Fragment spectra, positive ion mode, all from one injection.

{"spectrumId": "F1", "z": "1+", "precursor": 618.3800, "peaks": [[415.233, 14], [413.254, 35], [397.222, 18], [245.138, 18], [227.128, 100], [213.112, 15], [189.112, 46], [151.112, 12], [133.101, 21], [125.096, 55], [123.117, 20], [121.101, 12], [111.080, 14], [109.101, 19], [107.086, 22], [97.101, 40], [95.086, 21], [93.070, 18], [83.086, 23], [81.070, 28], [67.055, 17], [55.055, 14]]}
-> Best ion formula, uncertain: C31H56NO11+. RT 3.9 min.
Peak assignments: 55.055: C4H7+; 67.055: C5H7+; 81.070: C6H9+; 83.086: C6H11+; 93.070: C7H9+; 95.086: C7H11+; 97.101: C7H13+; 107.086: C8H11+; 109.101: C8H13+; 111.080: C7H11O+; 123.117: C9H15+; 133.101: C10H13+; 151.112: C10H15O+; 189.112: C9H17O4+; 213.112: C11H17O4+; 227.128: C12H19O4+; 245.138: C12H21O5+; 397.222: C21H33O7+; 413.254: C22H37O7+; 415.233: C21H35O8+

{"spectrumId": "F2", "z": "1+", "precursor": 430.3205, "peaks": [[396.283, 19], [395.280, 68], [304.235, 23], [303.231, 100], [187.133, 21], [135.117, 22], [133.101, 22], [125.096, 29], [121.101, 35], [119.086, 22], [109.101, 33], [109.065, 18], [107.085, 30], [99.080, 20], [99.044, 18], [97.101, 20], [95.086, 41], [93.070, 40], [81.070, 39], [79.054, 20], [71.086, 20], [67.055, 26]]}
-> Fragments with one fitting formula: 135.117 C10H15+, 133.101 C10H13+, 119.086 C9H11+, 109.101 C8H13+, 107.085 C8H11+, 97.101 C7H13+, 95.086 C7H11+, 93.070 C7H9+, 81.070 C6H9+, 79.054 C6H7+, 71.086 C5H11+, 67.055 C5H7+. RT 4.0 min.

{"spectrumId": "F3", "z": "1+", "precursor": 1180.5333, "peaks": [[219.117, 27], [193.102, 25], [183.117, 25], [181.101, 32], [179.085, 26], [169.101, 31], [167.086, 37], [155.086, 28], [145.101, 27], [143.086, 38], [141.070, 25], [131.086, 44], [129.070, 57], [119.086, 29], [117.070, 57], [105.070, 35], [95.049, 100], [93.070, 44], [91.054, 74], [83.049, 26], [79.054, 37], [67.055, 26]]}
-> Fragments with one fitting formula: 169.101 C13H13+, 155.086 C12H11+, 145.101 C11H13+, 143.086 C11H11+, 141.070 C11H9+, 131.086 C10H11+, 129.070 C10H9+, 119.086 C9H11+, 117.070 C9H9+, 105.070 C8H9+, 93.070 C7H9+, 91.054 C7H7+, 83.049 C5H7O+, 79.054 C6H7+, 67.055 C5H7+. RT 3.9 min.

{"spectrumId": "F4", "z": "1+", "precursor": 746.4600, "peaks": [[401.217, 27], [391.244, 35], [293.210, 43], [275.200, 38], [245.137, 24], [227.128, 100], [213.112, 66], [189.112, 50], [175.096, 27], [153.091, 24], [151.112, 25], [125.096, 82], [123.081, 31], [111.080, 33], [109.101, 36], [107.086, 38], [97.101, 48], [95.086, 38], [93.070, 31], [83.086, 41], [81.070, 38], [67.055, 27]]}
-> Fragments with one fitting formula: 151.112 C10H15O+, 109.101 C8H13+, 107.086 C8H11+, 97.101 C7H13+, 95.086 C7H11+, 93.070 C7H9+, 83.086 C6H11+, 81.070 C6H9+, 67.055 C5H7+. Tentative formulas, best first: C38H69NO11P+ (score 0.15, explains 100%). RT 4.0 min.

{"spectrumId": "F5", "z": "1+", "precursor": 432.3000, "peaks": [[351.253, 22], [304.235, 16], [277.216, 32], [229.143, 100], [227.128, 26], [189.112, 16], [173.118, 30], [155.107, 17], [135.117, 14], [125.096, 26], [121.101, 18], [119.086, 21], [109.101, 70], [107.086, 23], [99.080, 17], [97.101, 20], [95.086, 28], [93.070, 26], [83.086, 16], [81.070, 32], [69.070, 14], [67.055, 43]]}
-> Fragments with one fitting formula: 173.118 C9H17O3+, 135.117 C10H15+, 119.086 C9H11+, 109.101 C8H13+, 107.086 C8H11+, 97.101 C7H13+, 95.086 C7H11+, 93.070 C7H9+, 83.086 C6H11+, 81.070 C6H9+, 69.070 C5H9+, 67.055 C5H7+. RT 3.9 min.

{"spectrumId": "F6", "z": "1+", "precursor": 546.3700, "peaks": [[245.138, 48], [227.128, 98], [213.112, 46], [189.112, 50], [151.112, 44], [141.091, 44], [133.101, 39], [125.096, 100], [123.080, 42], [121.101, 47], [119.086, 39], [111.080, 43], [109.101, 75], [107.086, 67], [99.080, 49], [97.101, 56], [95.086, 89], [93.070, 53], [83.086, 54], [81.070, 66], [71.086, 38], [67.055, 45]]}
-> Fragments with one fitting formula: 133.101 C10H13+, 119.086 C9H11+, 109.101 C8H13+, 107.086 C8H11+, 97.101 C7H13+, 95.086 C7H11+, 93.070 C7H9+, 83.086 C6H11+, 81.070 C6H9+, 71.086 C5H11+, 67.055 C5H7+. RT 4.0 min.

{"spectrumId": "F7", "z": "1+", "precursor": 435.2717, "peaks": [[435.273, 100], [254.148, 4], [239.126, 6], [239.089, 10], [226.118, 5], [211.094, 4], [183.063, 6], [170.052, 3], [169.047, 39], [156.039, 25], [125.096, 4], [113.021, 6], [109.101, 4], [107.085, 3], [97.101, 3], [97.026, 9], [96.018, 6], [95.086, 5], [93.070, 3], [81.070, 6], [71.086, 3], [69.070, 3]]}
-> Best ion formula, uncertain: C25H39O6+. This spectrum alone may not be enough to confirm it. RT 3.9 min.

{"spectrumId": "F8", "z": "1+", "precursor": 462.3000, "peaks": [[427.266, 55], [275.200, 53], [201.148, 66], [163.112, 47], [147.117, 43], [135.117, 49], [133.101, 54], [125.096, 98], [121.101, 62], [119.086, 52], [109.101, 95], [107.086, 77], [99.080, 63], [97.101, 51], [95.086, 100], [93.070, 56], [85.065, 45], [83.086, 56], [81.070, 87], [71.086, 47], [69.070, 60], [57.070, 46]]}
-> Best ion formula, uncertain: C23H45NO6P+. Another ion of the same compound would help confirm this. Estimated probability 0.54. RT 4.0 min.
Peak assignments: 57.070: C4H9+; 69.070: C5H9+; 71.086: C5H11+; 81.070: C6H9+; 83.086: C6H11+; 85.065: C5H9O+; 93.070: C7H9+; 95.086: C7H11+; 97.101: C7H13+; 99.080: C6H11O+; 107.086: C8H11+; 109.101: C8H13+; 119.086: C9H11+; 133.101: C10H13+; 135.117: C10H15+; 147.117: C11H15+; 163.112: C11H15O+; 201.148: C11H21O3+

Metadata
Organism or sample type: Homo sapiens
Instrument: Q Exactive
Time: day 1
Extract: ethanol-water (9:1)
Method: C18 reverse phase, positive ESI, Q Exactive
Material: arm skin swab
Keywords: SEED, untargeted metabolomics, fecal
